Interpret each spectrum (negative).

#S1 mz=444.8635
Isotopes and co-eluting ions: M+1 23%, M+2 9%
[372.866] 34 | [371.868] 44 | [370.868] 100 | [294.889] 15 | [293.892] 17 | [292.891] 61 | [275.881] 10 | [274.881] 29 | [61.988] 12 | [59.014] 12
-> Reads as inorganic or metal-containing ion. (p = 0.80). RT = 0.5 min CE 30.

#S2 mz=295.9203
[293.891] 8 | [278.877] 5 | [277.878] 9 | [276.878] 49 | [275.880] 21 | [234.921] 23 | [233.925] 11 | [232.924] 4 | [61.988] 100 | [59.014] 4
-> Reads as inorganic or metal-containing ion. (p = 0.80). RT = 0.5 min CE 30.

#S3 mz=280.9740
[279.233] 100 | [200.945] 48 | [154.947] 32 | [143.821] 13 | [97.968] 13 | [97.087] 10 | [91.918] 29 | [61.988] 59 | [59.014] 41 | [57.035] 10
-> Small ions: 59.014 C2H3O2-, 57.035 C3H5O-. No confident formula. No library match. RT = 0.5 min CE 30.

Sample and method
Organism: Homo sapiens
Instrument: Thermo Q Exactive Orbitrap
Study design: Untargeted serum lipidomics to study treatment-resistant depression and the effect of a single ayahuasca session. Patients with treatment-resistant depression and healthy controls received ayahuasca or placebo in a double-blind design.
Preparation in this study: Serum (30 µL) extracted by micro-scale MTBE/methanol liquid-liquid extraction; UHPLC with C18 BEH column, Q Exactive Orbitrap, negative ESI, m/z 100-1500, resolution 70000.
Material: blood serum
Clinical group: healthy control
Run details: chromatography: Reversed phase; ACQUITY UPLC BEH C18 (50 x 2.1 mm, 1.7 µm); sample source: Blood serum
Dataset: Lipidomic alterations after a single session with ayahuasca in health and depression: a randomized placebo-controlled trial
